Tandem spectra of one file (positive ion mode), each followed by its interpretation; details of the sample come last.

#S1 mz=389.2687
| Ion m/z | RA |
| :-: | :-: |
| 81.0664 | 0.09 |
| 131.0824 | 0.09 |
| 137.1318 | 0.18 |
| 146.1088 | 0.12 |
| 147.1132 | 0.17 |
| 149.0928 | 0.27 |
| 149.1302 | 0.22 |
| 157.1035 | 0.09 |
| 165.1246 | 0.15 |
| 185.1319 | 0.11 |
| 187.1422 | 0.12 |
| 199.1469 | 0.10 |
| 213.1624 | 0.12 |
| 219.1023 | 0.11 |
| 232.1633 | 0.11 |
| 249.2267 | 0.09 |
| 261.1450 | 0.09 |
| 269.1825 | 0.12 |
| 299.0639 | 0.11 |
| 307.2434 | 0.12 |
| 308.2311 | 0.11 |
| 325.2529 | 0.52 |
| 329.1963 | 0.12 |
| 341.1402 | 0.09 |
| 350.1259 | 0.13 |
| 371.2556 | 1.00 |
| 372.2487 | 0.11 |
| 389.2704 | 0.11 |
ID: Composition C24H37O4+; not identified further. This scan alone may not settle the call. Elutes at 5.1 min.

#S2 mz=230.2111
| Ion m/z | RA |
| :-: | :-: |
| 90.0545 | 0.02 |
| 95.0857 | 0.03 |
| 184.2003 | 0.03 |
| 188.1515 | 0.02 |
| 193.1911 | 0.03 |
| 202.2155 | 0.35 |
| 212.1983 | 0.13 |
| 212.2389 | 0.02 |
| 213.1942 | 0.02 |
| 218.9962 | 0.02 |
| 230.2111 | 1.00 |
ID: Mass differences fit CO to 202.2155. Candidate ion formulas, none certain: C13H28NO2+ 0.91. If right, neutral C13H27NO2, [M+H]+. If C13H28NO2+: fragments: 212.1983 C13H26NO+, 202.2155 C12H28NO+, 95.0857 C7H11+, 90.0545 C3H8NO2+. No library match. Elutes at 5.1 min.

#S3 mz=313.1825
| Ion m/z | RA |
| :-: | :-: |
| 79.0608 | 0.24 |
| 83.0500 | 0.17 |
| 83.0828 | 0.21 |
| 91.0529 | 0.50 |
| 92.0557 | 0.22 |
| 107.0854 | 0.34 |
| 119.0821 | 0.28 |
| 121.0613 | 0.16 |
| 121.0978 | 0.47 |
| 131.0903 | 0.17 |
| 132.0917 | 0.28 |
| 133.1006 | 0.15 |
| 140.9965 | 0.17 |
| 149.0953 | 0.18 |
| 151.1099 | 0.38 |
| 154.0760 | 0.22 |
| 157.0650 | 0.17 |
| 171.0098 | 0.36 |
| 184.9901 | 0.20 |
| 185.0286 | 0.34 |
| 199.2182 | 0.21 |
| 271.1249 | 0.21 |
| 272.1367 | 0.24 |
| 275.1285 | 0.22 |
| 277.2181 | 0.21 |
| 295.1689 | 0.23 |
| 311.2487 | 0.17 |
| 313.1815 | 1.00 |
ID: Tentative composition C17H29O3S+. Some main peaks are unassigned, so the spectrum may be mixed. Elutes at 5.1 min.

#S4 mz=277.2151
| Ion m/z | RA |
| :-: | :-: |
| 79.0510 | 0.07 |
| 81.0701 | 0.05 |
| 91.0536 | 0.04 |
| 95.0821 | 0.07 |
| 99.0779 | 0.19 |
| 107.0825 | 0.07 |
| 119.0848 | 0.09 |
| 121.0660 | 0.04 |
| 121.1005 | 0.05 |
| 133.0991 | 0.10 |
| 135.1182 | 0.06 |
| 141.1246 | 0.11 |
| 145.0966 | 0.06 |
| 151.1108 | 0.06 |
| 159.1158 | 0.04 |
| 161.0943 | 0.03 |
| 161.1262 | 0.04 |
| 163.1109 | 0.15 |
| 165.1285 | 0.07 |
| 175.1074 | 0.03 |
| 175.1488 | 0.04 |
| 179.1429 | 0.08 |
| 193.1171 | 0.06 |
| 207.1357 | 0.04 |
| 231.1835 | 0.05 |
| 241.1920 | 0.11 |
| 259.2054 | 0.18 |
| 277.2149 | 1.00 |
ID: Composition C18H29O2+; not identified further. This ion alone may not settle the call. Elutes at 5.2 min.

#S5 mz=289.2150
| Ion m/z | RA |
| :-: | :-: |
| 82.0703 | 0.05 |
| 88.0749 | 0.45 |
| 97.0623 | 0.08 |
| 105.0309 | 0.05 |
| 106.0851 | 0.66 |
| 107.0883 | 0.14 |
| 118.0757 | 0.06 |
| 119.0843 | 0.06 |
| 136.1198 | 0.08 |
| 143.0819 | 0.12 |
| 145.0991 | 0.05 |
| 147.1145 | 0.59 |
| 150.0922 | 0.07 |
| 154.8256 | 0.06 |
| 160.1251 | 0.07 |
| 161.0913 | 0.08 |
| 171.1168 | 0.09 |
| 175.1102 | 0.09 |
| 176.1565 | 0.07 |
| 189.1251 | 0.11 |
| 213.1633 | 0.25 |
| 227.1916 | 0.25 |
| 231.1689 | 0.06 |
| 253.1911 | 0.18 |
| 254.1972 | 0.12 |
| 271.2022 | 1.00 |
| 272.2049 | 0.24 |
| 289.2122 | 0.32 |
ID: Composition C19H29O2+; not identified further. Some main peaks are unassigned, so the spectrum may be mixed. Elutes at 5.2 min.

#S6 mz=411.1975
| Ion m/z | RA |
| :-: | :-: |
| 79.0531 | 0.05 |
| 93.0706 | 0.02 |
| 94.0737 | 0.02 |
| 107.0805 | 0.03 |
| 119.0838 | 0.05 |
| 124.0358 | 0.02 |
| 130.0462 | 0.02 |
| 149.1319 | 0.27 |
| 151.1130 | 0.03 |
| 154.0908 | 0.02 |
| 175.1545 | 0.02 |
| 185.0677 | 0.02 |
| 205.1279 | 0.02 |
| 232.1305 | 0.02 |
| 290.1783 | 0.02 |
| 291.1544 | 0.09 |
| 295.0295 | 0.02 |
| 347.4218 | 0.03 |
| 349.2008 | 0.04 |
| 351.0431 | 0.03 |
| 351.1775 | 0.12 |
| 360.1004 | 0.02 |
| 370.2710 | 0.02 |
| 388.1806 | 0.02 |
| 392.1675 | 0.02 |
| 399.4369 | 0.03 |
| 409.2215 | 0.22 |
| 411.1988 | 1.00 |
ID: Fragments with one fitting formula: 149.1319 C11H17+, 119.0838 C9H11+, 107.0805 C3H11N2O2+, 79.0531 C6H7+. Formula: undetermined. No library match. Elutes at 5.2 min.

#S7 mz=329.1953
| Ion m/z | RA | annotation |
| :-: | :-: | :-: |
| 79.0530 | 0.11 | C6H7+ |
| 83.0834 | 0.09 |  |
| 91.0509 | 0.15 |  |
| 93.0697 | 0.15 | C7H9+ |
| 105.0672 | 0.05 |  |
| 107.0848 | 0.35 | C8H11+ |
| 108.0903 | 0.06 |  |
| 121.0566 | 0.04 |  |
| 121.0992 | 0.23 | C9H13+ |
| 123.1137 | 0.04 |  |
| 147.1132 | 0.10 |  |
| 149.1319 | 1.00 | C11H17+ |
| 150.1344 | 0.25 |  |
| 167.1432 | 0.07 |  |
| 209.1551 | 0.05 |  |
| 259.2032 | 0.05 |  |
| 267.1940 | 0.06 | C16H27O3+ |
| 271.2052 | 0.17 |  |
| 289.2191 | 0.15 |  |
| 290.2136 | 0.05 |  |
| 295.2251 | 0.05 |  |
| 329.1924 | 0.07 | precursor |
ID: Ion C17H29O6+, likely [M+H]+ of C17H28O6; structure open. This scan alone may not settle the call. Elutes at 5.2 min.

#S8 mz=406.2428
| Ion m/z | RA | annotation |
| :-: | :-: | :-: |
| 79.0521 | 0.07 |  |
| 83.0830 | 0.04 |  |
| 93.0694 | 0.08 | C7H9+ |
| 107.0841 | 0.28 | C8H11+ |
| 121.0981 | 0.05 |  |
| 149.0915 | 0.06 |  |
| 149.1310 | 1.00 | C11H17+ |
| 150.1359 | 0.22 |  |
| 189.1648 | 0.14 |  |
| 269.1705 | 0.10 |  |
| 327.2207 | 0.05 |  |
| 329.1936 | 0.68 | C17H29O6+ |
| 330.1990 | 0.09 |  |
ID: Tentative composition C19H36NO8+. This scan alone may not settle the call. Elutes at 5.2 min.

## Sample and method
Organism: Homo sapiens
Acquired on: maXis impact HD
Extract: 90% ethanol-water
Material: stool (fecal swab)
Method: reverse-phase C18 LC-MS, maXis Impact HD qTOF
Dataset: American Gut Phase 1 - Metabolomics
MassIVE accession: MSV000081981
